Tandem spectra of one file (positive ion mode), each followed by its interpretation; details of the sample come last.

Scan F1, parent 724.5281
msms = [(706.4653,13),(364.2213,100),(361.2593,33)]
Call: Tentative composition C41H75NO7P+. A better scan would help confirm this. Observed at 20.1 min.

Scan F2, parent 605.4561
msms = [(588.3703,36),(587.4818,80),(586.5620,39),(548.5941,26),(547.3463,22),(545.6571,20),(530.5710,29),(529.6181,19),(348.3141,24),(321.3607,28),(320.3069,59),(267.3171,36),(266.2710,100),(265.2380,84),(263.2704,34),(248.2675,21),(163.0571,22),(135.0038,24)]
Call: Tentative composition C32H65N2O6S+. This ion alone may not settle the call. Observed at 16.8 min.

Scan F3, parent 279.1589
msms = [(149.0235,100,"C8H5O3+")]
Call: Likely formula C16H22O4 ([M+H]+, ion C16H23O4+). Class: Benzene and substituted derivatives. Confidence 0.85. Observed at 17.3 min.
Structure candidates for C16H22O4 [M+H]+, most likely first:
Dibutyl phthalate, CCCCOC(=O)c1ccccc1C(=O)OCCCC (0.27)
Diisobutyl phthalate, CC(C)COC(=O)c1ccccc1C(=O)OCC(C)C (0.05)
Octyl hydrogen phthalate, CCCCCCCCOC(=O)c1ccccc1C(=O)O (0.05)
not listed (0.63)

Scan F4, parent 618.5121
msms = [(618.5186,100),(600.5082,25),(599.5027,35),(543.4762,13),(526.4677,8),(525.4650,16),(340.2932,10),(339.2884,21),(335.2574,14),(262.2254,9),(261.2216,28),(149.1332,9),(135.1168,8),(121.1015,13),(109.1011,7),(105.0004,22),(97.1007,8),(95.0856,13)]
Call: Fragments with one fitting formula: 135.1168 C10H15+, 121.1015 C9H13+, 109.1011 C8H13+, 97.1007 C7H13+, 95.0856 C7H11+. Observed at 16.5 min.

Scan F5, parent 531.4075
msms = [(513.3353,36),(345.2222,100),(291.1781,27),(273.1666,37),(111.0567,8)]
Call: Tentative composition C30H59O5S+. A better scan would help confirm this. Much of the strong signal is not assigned to this ion. Observed at 16.6 min.

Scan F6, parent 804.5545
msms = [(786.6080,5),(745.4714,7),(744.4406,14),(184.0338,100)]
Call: Composition C46H79NO8P+; not identified further. A better scan would help confirm this. Observed at 16.3 min.

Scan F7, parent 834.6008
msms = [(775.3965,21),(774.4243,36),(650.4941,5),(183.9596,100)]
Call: Tentative composition C48H85NO8P+. A better scan would help confirm this. Much of the strong signal is not assigned to this ion. Observed at 20.0 min.

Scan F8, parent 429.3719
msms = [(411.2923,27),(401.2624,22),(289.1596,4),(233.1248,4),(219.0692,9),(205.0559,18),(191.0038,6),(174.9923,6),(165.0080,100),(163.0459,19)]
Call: Composition C29H49O2+; not identified further. A better scan would help confirm this. Much of the strong signal is not assigned to this ion. Observed at 18.8 min.

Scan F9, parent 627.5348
msms = [(627.5350,41,"C41H71O4+ (precursor)"),(395.3160,9,"C24H43O4+"),(341.3053,100,"C21H41O3+"),(203.1796,22,"C15H23+"),(147.1171,9,"C11H15+"),(133.1013,18,"C10H13+"),(131.0857,9,"C10H11+"),(123.1168,9,"C9H15+"),(121.1013,10,"C9H13+"),(119.0855,23,"C9H11+"),(117.0699,8,"C9H9+"),(109.1011,19,"C8H13+"),(107.0855,8,"C8H11+"),(105.0698,17,"C8H9+"),(97.1010,10,"C7H13+"),(95.0853,31,"C7H11+"),(93.0697,11,"C7H9+"),(91.0540,18,"C7H7+")]
Call: Tentative composition C41H71O4+. Observed at 16.8 min.

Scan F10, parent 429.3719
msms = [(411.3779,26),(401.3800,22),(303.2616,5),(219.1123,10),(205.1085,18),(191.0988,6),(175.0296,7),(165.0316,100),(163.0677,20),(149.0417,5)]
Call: Composition C29H49O2+; not identified further. A better scan would help confirm this. Much of the strong signal is not assigned to this ion. Observed at 19.0 min.

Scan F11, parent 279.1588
msms = [(149.0234,100,"C8H5O3+")]
Call: Likely formula C16H22O4 ([M+H]+, ion C16H23O4+). Class: Benzene and substituted derivatives. Confidence 0.85. Observed at 16.9 min.
Structure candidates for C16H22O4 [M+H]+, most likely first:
Dibutyl phthalate, CCCCOC(=O)c1ccccc1C(=O)OCCCC (0.27)
Diisobutyl phthalate, CC(C)COC(=O)c1ccccc1C(=O)OCC(C)C (0.05)
Octyl hydrogen phthalate, CCCCCCCCOC(=O)c1ccccc1C(=O)O (0.04)
not listed (0.64)

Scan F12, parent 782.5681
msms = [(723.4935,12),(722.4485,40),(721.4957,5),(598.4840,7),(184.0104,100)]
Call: Tentative composition C44H81NO8P+. Observed at 18.9 min.

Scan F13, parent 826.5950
msms = [(643.4700,35,"C36H68O7P+"),(621.4861,6,"C34H70O7P+"),(184.0735,100,"C5H15NO4P+"),(146.9819,16)]
Call: Probably PC 38:4;O, C46H84NO9P, as [M+H]+. Confidence 0.76. Observed at 16.5 min.

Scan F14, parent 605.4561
msms = [(544.7778,12),(266.2557,20),(265.2535,18,"C18H33O+"),(210.1165,12,"C8H20NO3S+"),(149.1322,17,"C11H17+"),(137.1331,16,"C10H17+"),(136.1210,17),(135.1168,35,"C10H15+"),(124.1204,15),(123.1170,31,"C9H15+"),(122.1050,14),(121.1007,42,"C9H13+"),(111.1163,24,"C8H15+"),(110.1044,17),(109.1010,64,"C8H13+"),(97.1008,37,"C7H13+"),(95.0854,100,"C7H11+"),(93.0694,19,"C7H9+")]
Call: Tentative composition C32H65N2O6S+. This ion alone may not settle the call. Confidence 0.88. Observed at 16.8 min.

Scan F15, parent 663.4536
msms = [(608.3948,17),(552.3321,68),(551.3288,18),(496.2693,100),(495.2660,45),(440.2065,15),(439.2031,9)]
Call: [M+H]+ of C42H63O4P, probably Tris(2,4-di-tert-butylphenyl)phosphate, CC(C)(C)c1ccc(OP(=O)(Oc2ccc(C(C)(C)C)cc2C(C)(C)C)Oc2ccc(C(C)(C)C)cc2C(C)(C)C)c(C(C)(C)C)c1. Observed at 20.9 min.

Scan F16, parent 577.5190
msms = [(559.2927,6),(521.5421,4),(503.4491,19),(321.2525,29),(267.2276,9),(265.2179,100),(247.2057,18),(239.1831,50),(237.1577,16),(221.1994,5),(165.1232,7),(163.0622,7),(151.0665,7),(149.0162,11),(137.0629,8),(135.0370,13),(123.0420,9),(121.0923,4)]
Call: Tentative composition C37H69O4+. A better scan would help confirm this. Observed at 16.4 min.

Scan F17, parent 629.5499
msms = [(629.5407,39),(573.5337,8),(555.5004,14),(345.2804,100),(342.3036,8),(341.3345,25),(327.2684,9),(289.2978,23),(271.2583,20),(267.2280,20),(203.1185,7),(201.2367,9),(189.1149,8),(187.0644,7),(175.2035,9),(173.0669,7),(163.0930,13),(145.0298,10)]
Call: Tentative composition C41H73O4+. Observed at 17.5 min.

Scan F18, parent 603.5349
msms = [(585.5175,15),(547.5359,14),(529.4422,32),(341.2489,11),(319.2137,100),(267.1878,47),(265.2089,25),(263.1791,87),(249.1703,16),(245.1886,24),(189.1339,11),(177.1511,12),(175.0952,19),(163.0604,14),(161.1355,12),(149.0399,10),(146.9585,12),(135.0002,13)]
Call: Composition C39H71O4+; not identified further. A better scan would help confirm this. Much of the strong signal is not assigned to this ion. Observed at 17.0 min.

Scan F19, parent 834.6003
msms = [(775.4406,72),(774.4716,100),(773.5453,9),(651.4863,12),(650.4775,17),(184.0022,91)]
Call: Tentative composition C48H85NO8P+. Much of the strong signal is not assigned to this ion. Observed at 19.7 min.

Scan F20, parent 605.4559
msms = [(549.3161,14),(266.2562,46),(265.2521,47,"C18H33O+"),(248.2456,18),(247.2406,19),(150.1357,21),(149.1324,27,"C11H17+"),(136.1207,19),(135.1169,54,"C10H15+"),(123.1169,37,"C9H15+"),(121.1012,57,"C9H13+"),(111.1169,32,"C8H15+"),(110.1047,17),(109.1011,76,"C8H13+"),(107.0854,17,"C8H11+"),(97.1009,52,"C7H13+"),(96.0887,25),(95.0854,100,"C7H11+")]
Call: Tentative composition C32H65N2O6S+. This ion alone may not settle the call. Confidence 0.89. Observed at 16.7 min.

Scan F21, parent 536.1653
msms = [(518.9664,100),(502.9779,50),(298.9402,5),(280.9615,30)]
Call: Reads as siloxane background ion. A better scan would help confirm this. Confidence 0.93. Observed at 18.4 min.

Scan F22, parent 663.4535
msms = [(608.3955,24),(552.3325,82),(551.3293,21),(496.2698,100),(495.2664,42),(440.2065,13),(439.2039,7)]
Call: [M+H]+ of C42H63O4P, probably Tris(2,4-di-tert-butylphenyl)phosphate, CC(C)(C)c1ccc(OP(=O)(Oc2ccc(C(C)(C)C)cc2C(C)(C)C)Oc2ccc(C(C)(C)C)cc2C(C)(C)C)c(C(C)(C)C)c1. Observed at 21.1 min.

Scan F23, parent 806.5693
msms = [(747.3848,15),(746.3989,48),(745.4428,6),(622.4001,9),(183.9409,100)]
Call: Tentative composition C46H81NO8P+. Class: Glycerophospholipids. Confidence 0.87. Observed at 17.8 min.

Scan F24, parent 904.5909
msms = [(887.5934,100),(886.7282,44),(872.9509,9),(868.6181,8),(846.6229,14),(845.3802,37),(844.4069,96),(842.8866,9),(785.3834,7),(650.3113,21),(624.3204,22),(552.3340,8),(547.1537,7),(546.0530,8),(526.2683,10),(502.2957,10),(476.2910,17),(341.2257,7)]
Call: Tentative composition C47H87NO13P+. Observed at 17.0 min.

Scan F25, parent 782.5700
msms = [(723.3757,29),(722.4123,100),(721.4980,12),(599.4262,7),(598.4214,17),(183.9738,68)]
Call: Tentative composition C44H81NO8P+. A better scan would help confirm this. Much of the strong signal is not assigned to this ion. Observed at 19.0 min.

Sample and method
Species: Homo sapiens
Acquired on: LTQ Velos ETD
Sample: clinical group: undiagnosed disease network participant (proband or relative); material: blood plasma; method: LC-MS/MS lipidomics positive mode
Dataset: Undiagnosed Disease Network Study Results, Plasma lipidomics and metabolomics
